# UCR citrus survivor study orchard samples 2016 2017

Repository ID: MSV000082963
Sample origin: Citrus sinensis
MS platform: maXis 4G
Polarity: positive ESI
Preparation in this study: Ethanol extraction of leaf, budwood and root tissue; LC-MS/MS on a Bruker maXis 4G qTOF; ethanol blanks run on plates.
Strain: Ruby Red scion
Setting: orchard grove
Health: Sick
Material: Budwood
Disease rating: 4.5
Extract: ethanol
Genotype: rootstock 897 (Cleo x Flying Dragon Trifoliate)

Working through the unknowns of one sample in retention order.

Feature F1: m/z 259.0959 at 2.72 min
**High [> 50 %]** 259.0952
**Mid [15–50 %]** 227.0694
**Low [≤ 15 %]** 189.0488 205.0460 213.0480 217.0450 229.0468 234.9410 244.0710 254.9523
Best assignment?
Tentative composition C15H15O4+.

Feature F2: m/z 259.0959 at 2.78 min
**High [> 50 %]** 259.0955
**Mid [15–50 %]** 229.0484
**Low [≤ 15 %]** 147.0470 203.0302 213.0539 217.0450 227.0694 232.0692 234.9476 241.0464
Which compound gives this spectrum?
Tentative composition C15H15O4+.

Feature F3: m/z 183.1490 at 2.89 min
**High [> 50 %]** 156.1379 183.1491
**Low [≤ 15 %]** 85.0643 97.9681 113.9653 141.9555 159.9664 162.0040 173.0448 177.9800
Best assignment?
Ion C10H19N2O+, likely [M+H]+ of C10H18N2O; structure open.
Assigned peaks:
  85.0643 C5H9O+
  156.1379 C9H18NO+
  183.1491 precursor

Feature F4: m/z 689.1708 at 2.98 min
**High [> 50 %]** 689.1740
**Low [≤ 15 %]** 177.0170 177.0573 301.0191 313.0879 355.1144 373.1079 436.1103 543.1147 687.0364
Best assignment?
Tentative composition C30H34NaO17+. A better scan would help confirm this.

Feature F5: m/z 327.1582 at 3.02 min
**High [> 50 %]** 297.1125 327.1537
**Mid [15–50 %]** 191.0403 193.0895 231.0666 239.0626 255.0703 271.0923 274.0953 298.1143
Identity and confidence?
Not annotated.

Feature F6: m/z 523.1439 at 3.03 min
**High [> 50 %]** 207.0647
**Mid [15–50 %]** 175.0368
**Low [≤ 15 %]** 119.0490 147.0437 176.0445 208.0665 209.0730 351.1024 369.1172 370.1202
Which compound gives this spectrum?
Ion C24H27O13+, likely [M+H]+ of C24H26O13; structure open. A better scan would help confirm this.
Assigned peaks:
  147.0437 C9H7O2+
  207.0647 C11H11O4+
  369.1172 C17H21O9+

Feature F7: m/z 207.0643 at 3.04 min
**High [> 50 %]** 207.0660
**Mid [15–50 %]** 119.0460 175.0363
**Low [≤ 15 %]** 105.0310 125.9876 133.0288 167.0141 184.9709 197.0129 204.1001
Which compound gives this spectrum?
The ion is C11H11O4+. May be an in-source fragment. Much of the strong signal is not assigned to this ion.

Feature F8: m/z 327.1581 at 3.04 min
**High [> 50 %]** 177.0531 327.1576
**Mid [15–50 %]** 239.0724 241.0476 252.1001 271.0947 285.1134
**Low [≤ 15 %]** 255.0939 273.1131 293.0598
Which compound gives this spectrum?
Tentative composition C20H23O4+.

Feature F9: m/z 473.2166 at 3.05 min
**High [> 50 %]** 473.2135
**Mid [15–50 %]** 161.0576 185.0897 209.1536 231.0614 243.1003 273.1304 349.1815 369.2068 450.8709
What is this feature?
The ion is C26H33O8+. A better scan would help confirm this. Much of the strong signal is not assigned to this ion.

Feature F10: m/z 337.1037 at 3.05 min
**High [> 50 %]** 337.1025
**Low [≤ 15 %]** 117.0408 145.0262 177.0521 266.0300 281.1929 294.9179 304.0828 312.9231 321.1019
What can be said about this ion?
Tentative composition C18H18NaO5+. Another ion of the same compound would help confirm this.

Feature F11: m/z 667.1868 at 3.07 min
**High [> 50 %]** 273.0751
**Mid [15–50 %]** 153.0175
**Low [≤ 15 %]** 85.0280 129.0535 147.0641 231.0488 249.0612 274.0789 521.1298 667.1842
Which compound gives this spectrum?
Likely 6''-O-Malonylnaringin, CC1OC(OC2C(Oc3cc(O)c4c(c3)OC(c3ccc(O)cc3)CC4=O)OC(COC(=O)CC(=O)O)C(O)C2O)C(O)C(O)C1O or a close isomer (C30H34O17, [M+H]+). Class: Flavonoids.
Assigned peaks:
  85.0280 C4H5O2+
  129.0535 C6H9O3+
  147.0641 C6H11O4+
  153.0175 C7H5O4+
  231.0488 C9H11O7+
  249.0612 C9H13O8+
  273.0751 C15H13O5+
  521.1298 C24H25O13+
  667.1842 precursor
Ranked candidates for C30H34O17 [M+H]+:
  6''-O-Malonylnaringin, CC1OC(OC2C(Oc3cc(O)c4c(c3)OC(c3ccc(O)cc3)CC4=O)OC(COC(=O)CC(=O)O)C(O)C2O)C(O)C(O)C1O 0.72
  not listed 0.28

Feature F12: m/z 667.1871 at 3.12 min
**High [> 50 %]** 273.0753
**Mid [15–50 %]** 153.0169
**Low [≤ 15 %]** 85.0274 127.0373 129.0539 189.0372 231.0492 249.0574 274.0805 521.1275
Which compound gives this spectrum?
Likely 6''-O-Malonylnaringin, CC1OC(OC2C(Oc3cc(O)c4c(c3)OC(c3ccc(O)cc3)CC4=O)OC(COC(=O)CC(=O)O)C(O)C2O)C(O)C(O)C1O or a close isomer (C30H34O17, [M+H]+).
Assigned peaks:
  85.0274 C4H5O2+
  127.0373 C6H7O3+
  129.0539 C6H9O3+
  153.0169 C7H5O4+
  231.0492 C9H11O7+
  273.0753 C15H13O5+
  521.1275 C24H25O13+
Ranked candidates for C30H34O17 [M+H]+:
  6''-O-Malonylnaringin, CC1OC(OC2C(Oc3cc(O)c4c(c3)OC(c3ccc(O)cc3)CC4=O)OC(COC(=O)CC(=O)O)C(O)C2O)C(O)C(O)C1O 0.71
  not listed 0.29

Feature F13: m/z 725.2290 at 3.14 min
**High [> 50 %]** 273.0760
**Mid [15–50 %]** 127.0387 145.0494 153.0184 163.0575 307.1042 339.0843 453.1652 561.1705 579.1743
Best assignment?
Tentatively Melitidin, CC1OC(OC2C(Oc3cc(O)c4c(c3)OC(c3ccc(O)cc3)CC4=O)OC(COC(=O)CC(C)(O)CC(=O)O)C(O)C2O)C(O)C(O)C1O or a related isomer (C33H40O18, [M+H]+).
Assigned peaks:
  127.0387 C6H7O3+
  145.0494 C6H9O4+
  153.0184 C7H5O4+
  273.0760 C15H13O5+
  307.1042 C12H19O9+
  339.0843 C19H15O6+
  561.1705 C31H29O10+
  579.1743 C27H31O14+
Ranked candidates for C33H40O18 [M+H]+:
  Melitidin, CC1OC(OC2C(Oc3cc(O)c4c(c3)OC(c3ccc(O)cc3)CC4=O)OC(COC(=O)CC(C)(O)CC(=O)O)C(O)C2O)C(O)C(O)C1O 0.50
  CC1OC(OC2C(O)C(Oc3cc(O)c4c(c3)OC(c3ccc(O)cc3)CC4=O)OC(CO)C2OC(=O)CC(C)(O)CC(=O)O)C(O)C(O)C1O 0.05
  CC1OC(OC2C(Oc3cc(O)c4c(c3)OC(c3ccc(O)cc3)CC4=O)OC(CO)C(OC(=O)CC(C)(O)CC(=O)O)C2O)C(O)C(O)C1O 0.04
  not listed 0.41

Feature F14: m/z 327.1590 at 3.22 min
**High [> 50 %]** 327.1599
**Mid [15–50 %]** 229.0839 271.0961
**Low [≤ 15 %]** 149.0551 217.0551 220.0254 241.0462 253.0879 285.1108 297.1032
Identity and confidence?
The ion is C20H23O4+.

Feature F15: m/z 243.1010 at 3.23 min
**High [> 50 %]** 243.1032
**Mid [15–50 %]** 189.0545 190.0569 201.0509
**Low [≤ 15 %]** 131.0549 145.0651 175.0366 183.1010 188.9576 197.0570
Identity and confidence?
The ion is C15H15O3+.

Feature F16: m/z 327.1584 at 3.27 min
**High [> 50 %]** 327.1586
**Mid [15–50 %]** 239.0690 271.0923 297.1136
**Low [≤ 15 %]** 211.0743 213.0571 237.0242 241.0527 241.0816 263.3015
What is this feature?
Tentative composition C20H23O4+.

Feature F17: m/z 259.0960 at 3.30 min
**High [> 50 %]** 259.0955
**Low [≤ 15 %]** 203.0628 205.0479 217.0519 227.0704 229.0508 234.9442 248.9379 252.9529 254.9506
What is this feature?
Tentative composition C15H15O4+.

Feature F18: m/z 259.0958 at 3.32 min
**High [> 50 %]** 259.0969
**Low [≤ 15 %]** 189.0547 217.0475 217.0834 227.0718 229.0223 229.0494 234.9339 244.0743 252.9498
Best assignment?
The ion is C15H15O4+.

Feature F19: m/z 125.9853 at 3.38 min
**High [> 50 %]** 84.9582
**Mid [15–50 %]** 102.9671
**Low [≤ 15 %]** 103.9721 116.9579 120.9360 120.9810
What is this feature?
Likely calcium adduct ion: CaC3H4NO2+.

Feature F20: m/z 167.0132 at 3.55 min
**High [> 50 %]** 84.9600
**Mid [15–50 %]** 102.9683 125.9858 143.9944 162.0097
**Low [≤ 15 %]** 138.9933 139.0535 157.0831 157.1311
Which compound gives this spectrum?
Likely inorganic or metal-containing ion.

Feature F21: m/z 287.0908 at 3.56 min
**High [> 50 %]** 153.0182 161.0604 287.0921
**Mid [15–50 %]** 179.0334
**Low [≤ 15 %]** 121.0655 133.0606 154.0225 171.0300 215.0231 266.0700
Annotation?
Tentatively isosakuranetin, COc1ccc(C2CC(=O)c3c(O)cc(O)cc3O2)cc1 or a related isomer (C16H14O5, [M+H]+). A better scan would help confirm this.
Assigned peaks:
  121.0655 C8H9O+
  153.0182 C7H5O4+
  161.0604 C10H9O2+
  171.0300 C7H7O5+
  179.0334 C9H7O4+
  287.0921 precursor
Ranked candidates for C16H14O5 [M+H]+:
  isosakuranetin, COc1ccc(C2CC(=O)c3c(O)cc(O)cc3O2)cc1 0.31
  not listed 0.69

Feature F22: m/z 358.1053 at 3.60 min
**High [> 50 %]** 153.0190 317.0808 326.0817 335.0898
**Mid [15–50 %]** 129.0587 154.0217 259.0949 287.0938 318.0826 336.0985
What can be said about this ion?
Tentative composition C17H17ClN5O2+. Much of the strong signal is not assigned to this ion.

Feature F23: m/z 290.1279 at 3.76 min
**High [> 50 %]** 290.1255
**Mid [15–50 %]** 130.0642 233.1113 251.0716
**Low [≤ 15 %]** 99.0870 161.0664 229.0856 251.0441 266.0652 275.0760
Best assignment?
Tentative composition C18H16N3O+. A better scan would help confirm this.

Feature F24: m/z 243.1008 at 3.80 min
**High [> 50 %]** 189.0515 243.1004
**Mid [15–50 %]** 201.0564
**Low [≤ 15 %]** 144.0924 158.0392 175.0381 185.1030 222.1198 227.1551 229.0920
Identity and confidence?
Tentative composition C15H15O3+.

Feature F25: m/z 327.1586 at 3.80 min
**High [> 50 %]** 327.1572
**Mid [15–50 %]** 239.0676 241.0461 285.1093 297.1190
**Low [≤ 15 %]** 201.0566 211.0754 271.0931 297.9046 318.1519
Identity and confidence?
Tentative composition C20H23O4+.

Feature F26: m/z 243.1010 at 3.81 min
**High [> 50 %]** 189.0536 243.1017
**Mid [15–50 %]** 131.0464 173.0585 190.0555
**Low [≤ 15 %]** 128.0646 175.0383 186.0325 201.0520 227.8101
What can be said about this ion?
Ion C15H15O3+, likely [M+H]+ of C15H14O3; structure open.

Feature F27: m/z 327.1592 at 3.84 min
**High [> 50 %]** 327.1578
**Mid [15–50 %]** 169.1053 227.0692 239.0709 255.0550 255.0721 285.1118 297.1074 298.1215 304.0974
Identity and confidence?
Ion C20H23O4+, likely [M+H]+ of C20H22O4; structure open.

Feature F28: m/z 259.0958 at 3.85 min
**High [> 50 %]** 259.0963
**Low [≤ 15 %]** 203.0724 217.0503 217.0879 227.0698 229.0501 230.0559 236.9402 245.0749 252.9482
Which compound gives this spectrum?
The ion is C15H15O4+.

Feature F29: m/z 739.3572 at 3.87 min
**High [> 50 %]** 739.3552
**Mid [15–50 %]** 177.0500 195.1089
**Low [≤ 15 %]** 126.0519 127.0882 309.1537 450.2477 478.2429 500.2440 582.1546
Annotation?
Tentative composition C39H47N8O7+. A better scan would help confirm this.
Assigned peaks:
  177.0500 C5H9N2O5+
  739.3552 precursor

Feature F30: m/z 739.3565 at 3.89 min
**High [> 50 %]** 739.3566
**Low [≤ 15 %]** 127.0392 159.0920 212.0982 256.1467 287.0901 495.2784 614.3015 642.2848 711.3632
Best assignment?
Tentative composition C39H47N8O7+. A better scan would help confirm this.
Assigned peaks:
  127.0392 C6H7O3+
  159.0920 C10H11N2+
  614.3015 C34H40N5O6+
  642.2848 C37H36N7O4+
  711.3632 C38H47N8O6+
  739.3566 precursor

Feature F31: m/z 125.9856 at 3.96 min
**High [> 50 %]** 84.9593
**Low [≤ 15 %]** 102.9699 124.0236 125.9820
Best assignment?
Likely calcium adduct ion: CaC3H4NO2+. A better scan would help confirm this.

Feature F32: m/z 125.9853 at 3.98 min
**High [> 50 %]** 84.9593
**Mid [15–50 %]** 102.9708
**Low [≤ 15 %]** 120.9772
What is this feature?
Likely calcium adduct ion: CaC3H4NO2+.

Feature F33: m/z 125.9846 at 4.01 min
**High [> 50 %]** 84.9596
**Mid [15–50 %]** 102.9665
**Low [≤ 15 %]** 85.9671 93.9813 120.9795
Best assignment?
Likely calcium adduct ion: CaC3H4NO2+.

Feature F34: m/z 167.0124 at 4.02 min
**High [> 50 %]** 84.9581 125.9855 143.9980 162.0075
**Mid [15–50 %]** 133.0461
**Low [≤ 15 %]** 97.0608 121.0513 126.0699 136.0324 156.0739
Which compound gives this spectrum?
Likely calcium adduct ion: CaC5H7N2O2+. A better scan would help confirm this.
